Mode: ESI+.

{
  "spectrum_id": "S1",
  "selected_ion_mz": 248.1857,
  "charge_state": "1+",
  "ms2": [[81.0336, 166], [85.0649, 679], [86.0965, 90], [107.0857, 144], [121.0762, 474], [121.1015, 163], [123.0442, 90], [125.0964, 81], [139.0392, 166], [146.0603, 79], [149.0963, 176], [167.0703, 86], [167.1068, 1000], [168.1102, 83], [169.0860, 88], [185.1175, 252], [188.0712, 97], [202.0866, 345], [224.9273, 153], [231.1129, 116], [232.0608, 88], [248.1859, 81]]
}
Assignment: Likely formula C12H22O4 ([M+NH4]+, ion C12H26NO4+). Estimated probability 0.89. RT 1.5 min.
Peak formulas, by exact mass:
  81.0336 = C5H5O+
  85.0649 = C5H9O+
  107.0857 = C8H11+
  121.1015 = C9H13+
  123.0442 = C7H7O2+
  125.0964 = C8H13O+
  149.0963 = C10H13O+
  167.1068 = C10H15O2+
  185.1175 = C10H17O3+
  248.1859 = precursor

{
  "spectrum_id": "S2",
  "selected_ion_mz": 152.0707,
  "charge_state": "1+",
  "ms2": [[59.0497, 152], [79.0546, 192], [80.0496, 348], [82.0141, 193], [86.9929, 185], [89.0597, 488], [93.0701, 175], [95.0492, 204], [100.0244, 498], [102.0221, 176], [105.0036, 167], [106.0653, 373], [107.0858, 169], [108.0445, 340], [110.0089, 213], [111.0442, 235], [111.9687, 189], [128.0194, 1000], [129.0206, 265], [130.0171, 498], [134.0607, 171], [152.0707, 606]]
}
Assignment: Likely formula C8H9NO2 ([M+H]+, ion C8H10NO2+). RT 1.5 min.

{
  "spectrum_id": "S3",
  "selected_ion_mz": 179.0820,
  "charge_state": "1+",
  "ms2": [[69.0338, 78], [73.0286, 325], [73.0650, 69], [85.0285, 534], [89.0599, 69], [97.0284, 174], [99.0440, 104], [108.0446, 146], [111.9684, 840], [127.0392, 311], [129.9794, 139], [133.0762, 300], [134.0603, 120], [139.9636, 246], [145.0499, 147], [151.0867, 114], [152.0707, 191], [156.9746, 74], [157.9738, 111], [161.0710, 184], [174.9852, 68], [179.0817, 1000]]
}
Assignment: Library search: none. Formula: undetermined. Precursor loses H2O to 161.0710, HCN to 152.0707, CH3NO to 134.0603, CH2O2 to 133.0762. Small ions: 152.0707 C8H10NO2+, 151.0867 C8H11N2O+, 133.0762 C8H9N2+, 108.0446 C6H6NO+, 99.0440 C5H7O2+, 97.0284 C5H5O2+, 89.0599 C4H9O2+, 85.0285 C4H5O2+, 73.0650 C4H9O+, 73.0286 C3H5O2+, 69.0338 C4H5O+. RT 1.7 min.

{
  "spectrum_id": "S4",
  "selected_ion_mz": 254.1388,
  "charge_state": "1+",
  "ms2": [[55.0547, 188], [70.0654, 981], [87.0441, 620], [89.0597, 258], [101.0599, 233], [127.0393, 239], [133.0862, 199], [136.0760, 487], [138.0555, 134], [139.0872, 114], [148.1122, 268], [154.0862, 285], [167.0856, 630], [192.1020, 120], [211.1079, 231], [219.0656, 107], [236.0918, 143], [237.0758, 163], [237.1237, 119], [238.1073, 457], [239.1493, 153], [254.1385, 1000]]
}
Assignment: Tentative composition C13H20NO4+. Estimated probability 0.57. RT 1.7 min.
Peak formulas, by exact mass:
  55.0547 = C4H7+
  70.0654 = C4H8N+
  87.0441 = C4H7O2+
  89.0597 = C4H9O2+
  101.0599 = C5H9O2+
  127.0393 = C6H7O3+
  133.0862 = C6H13O3+
  136.0760 = C8H10NO+
  138.0555 = C7H8NO2+
  148.1122 = C10H14N+
  154.0862 = C8H12NO2+
  192.1020 = C11H14NO2+
  238.1073 = C12H16NO4+
  254.1385 = precursor

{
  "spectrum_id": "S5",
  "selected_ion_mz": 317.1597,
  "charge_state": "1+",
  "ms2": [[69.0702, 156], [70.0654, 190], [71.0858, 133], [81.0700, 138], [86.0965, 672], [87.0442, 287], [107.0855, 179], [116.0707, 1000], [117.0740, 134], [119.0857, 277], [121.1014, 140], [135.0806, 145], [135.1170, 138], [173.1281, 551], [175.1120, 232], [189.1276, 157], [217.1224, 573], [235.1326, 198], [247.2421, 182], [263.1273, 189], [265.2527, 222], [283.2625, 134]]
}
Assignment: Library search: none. Formula: undetermined. Precursor loses 3 H2O to 263.1273. Small ions: 135.1170 C10H15+, 135.0806 C9H11O+, 121.1014 C9H13+, 119.0857 C9H11+, 116.0707 C5H10NO2+, 107.0855 C8H11+, 87.0442 C4H7O2+, 86.0965 C5H12N+, 81.0700 C6H9+, 71.0858 C5H11+, 70.0654 C4H8N+, 69.0702 C5H9+. RT 1.7 min.

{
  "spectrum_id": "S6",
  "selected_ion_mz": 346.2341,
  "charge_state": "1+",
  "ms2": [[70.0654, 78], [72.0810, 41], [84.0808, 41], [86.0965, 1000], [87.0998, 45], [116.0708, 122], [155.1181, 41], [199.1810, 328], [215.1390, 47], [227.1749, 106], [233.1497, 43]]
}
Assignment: [M+H]+ of C16H31N3O5; a weak lead is Leu-Leu-Thr, CC(C)CC(N)C(=O)NC(CC(C)C)C(=O)NC(C(=O)O)C(C)O or something close to it. Estimated probability 0.50. RT 1.7 min.
Peak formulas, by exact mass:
  70.0654 = C4H8N+
  72.0810 = C4H10N+
  84.0808 = C5H10N+
  86.0965 = C5H12N+
  116.0708 = C5H10NO2+
  155.1181 = C8H15N2O+
  199.1810 = C11H23N2O+
  215.1390 = C10H19N2O3+
  227.1749 = C12H23N2O2+
  233.1497 = C10H21N2O4+

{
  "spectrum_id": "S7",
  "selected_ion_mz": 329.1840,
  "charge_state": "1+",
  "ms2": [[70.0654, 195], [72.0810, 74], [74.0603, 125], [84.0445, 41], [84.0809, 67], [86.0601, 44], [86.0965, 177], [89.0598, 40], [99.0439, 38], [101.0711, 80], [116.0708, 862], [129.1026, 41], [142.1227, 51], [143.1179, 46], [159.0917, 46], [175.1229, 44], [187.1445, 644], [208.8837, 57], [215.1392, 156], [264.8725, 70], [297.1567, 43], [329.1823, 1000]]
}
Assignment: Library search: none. Formula: undetermined. Small ions: 159.0917 C10H11N2+, 143.1179 C7H15N2O+, 142.1227 C8H16NO+, 116.0708 C5H10NO2+, 101.0711 C4H9N2O+, 86.0965 C5H12N+, 86.0601 C4H8NO+, 84.0809 C5H10N+, 74.0603 C3H8NO+, 72.0810 C4H10N+, 70.0654 C4H8N+. RT 1.7 min.

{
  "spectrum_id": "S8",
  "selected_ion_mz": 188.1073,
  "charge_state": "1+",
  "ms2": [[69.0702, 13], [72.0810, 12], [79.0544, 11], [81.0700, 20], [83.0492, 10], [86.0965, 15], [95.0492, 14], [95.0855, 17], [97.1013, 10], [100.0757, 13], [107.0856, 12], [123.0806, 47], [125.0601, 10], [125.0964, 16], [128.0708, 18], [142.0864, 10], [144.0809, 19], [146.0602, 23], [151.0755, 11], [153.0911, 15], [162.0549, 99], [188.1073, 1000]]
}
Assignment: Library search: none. Formula: undetermined. Precursor loses C3H6 to 146.0602. Small ions: 144.0809 C10H10N+, 107.0856 C8H11+, 95.0855 C7H11+, 95.0492 C6H7O+, 83.0492 C5H7O+, 81.0700 C6H9+, 79.0544 C6H7+, 69.0702 C5H9+. RT 1.7 min.

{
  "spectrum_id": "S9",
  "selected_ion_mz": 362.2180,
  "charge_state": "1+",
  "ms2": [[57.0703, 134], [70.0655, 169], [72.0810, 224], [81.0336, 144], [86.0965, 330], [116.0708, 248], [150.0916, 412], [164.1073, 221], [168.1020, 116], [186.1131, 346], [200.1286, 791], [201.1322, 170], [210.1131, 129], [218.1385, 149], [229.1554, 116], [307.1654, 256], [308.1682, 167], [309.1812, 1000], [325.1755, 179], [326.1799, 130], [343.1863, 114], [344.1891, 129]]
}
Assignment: Tentative composition C17H32NO7+. This scan alone may not settle the call. Estimated probability 0.66. RT 1.7 min.
Peak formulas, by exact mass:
  57.0703 = C4H9+
  70.0655 = C4H8N+
  72.0810 = C4H10N+
  81.0336 = C5H5O+
  86.0965 = C5H12N+
  116.0708 = C5H10NO2+
  150.0916 = C9H12NO+
  164.1073 = C10H14NO+
  168.1020 = C9H14NO2+
  186.1131 = C9H16NO3+
  200.1286 = C10H18NO3+
  218.1385 = C10H20NO4+

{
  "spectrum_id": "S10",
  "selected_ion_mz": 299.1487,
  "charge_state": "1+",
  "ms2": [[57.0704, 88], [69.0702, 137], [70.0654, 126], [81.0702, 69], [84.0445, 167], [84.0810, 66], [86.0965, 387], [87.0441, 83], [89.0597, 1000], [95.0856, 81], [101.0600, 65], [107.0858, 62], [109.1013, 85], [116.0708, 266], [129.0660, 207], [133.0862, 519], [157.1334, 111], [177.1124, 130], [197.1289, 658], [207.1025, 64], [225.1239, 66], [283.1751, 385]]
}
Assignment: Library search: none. Formula: undetermined. Small ions: 157.1334 C8H17N2O+, 133.0862 C6H13O3+, 129.0660 C5H9N2O2+, 116.0708 C5H10NO2+, 109.1013 C8H13+, 107.0858 C8H11+, 101.0600 C5H9O2+, 95.0856 C7H11+, 89.0597 C4H9O2+, 87.0441 C4H7O2+, 86.0965 C5H12N+, 84.0810 C5H10N+, 84.0445 C4H6NO+, 81.0702 C6H9+, 70.0654 C4H8N+, 69.0702 C5H9+, 57.0704 C4H9+. RT 1.8 min.

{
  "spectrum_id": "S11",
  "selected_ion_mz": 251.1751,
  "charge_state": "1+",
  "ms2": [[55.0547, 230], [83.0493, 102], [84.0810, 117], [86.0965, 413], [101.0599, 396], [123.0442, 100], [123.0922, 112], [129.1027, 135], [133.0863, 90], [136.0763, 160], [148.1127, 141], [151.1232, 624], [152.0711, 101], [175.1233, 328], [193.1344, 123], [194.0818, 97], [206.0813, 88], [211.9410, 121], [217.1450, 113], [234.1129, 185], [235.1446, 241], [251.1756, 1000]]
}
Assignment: Tentative composition C14H23N2O2+. Another ion of the same compound would help confirm this. Estimated probability 0.53. RT 1.8 min.
Peak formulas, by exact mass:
  55.0547 = C4H7+
  83.0493 = C5H7O+
  84.0810 = C5H10N+
  86.0965 = C5H12N+
  101.0599 = C5H9O2+
  123.0442 = C7H7O2+
  123.0922 = C7H11N2+
  129.1027 = C6H13N2O+
  136.0763 = C8H10NO+
  148.1127 = C10H14N+
  151.1232 = C9H15N2+
  152.0711 = C8H10NO2+
  175.1233 = C11H15N2+
  193.1344 = C11H17N2O+
  235.1446 = C13H19N2O2+
  251.1756 = precursor

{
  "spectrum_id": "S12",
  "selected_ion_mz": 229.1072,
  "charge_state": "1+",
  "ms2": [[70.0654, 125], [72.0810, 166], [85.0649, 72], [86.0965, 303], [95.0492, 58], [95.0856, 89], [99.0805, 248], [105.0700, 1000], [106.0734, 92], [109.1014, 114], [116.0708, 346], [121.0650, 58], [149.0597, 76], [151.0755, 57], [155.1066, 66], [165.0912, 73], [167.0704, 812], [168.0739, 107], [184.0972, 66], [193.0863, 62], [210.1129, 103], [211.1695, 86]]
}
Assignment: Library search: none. Formula: undetermined. Small ions: 165.0912 C10H13O2+, 155.1066 C9H15O2+, 151.0755 C9H11O2+, 121.0650 C8H9O+, 109.1014 C8H13+, 105.0700 C8H9+, 99.0805 C6H11O+, 95.0856 C7H11+, 95.0492 C6H7O+, 86.0965 C5H12N+, 85.0649 C5H9O+, 72.0810 C4H10N+, 70.0654 C4H8N+. RT 1.8 min.

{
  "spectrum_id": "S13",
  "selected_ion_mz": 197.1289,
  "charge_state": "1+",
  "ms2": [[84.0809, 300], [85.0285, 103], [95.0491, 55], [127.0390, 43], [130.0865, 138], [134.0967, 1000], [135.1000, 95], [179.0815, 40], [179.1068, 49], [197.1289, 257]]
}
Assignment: [M+H]+ of C10H16N2O2; a weak lead is alpha-Amino-1H-pyrrole-1-hexanoic acid, NC(CCCCn1cccc1)C(=O)O or something close to it. Estimated probability 0.50. RT 1.9 min.
Peak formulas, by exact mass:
  84.0809 = C5H10N+
  85.0285 = C4H5O2+
  95.0491 = C6H7O+
  130.0865 = C6H12NO2+
  134.0967 = C9H12N+
  197.1289 = precursor
Structure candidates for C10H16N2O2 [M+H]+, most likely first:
  alpha-Amino-1H-pyrrole-1-hexanoic acid, NC(CCCCn1cccc1)C(=O)O, p=0.35
  Amyclenomycin, NC1C=CC(CCC(N)C(=O)O)C=C1, p=0.03
  something else, p=0.62

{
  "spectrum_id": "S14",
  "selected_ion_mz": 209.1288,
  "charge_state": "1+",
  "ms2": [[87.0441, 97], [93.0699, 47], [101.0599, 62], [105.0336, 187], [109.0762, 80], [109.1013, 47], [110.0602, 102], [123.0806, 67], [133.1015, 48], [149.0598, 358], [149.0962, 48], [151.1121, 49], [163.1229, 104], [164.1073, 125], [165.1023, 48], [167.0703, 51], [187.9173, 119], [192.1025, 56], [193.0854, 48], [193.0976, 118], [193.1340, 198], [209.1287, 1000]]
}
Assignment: Tentative composition C11H17N2O2+. Estimated probability 0.86. RT 1.9 min.
Peak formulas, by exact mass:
  87.0441 = C4H7O2+
  93.0699 = C7H9+
  101.0599 = C5H9O2+
  105.0336 = C7H5O+
  109.0762 = C6H9N2+
  109.1013 = C8H13+
  110.0602 = C6H8NO+
  123.0806 = C8H11O+
  133.1015 = C10H13+
  149.0598 = C9H9O2+
  149.0962 = C10H13O+
  151.1121 = C10H15O+
  163.1229 = C10H15N2+
  164.1073 = C10H14NO+
  165.1023 = C9H13N2O+
  192.1025 = C11H14NO2+
  193.0976 = C10H13N2O2+
  209.1287 = precursor

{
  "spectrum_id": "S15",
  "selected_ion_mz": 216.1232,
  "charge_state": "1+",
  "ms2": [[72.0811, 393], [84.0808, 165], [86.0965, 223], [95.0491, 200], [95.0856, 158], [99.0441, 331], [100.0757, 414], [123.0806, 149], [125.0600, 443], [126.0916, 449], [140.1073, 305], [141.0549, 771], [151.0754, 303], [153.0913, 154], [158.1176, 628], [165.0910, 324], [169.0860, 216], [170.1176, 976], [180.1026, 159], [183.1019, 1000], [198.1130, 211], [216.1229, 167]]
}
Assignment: Ion formula C10H18NO4+; adduct and structure open. Estimated probability 1.00. RT 1.9 min.
Peak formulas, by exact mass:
  72.0811 = C4H10N+
  84.0808 = C5H10N+
  86.0965 = C5H12N+
  95.0491 = C6H7O+
  95.0856 = C7H11+
  99.0441 = C5H7O2+
  100.0757 = C5H10NO+
  123.0806 = C8H11O+
  125.0600 = C7H9O2+
  126.0916 = C7H12NO+
  140.1073 = C8H14NO+
  141.0549 = C7H9O3+
  151.0754 = C9H11O2+
  153.0913 = C9H13O2+
  158.1176 = C8H16NO2+
  169.0860 = C9H13O3+
  170.1176 = C9H16NO2+
  180.1026 = C10H14NO2+
  198.1130 = C10H16NO3+
  216.1229 = precursor

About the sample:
Source: Homo sapiens
Acquired on: Q Exactive
Study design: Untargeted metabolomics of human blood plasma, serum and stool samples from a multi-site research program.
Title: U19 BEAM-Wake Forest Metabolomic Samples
Tags: Serum, Plasma, Fecal
MassIVE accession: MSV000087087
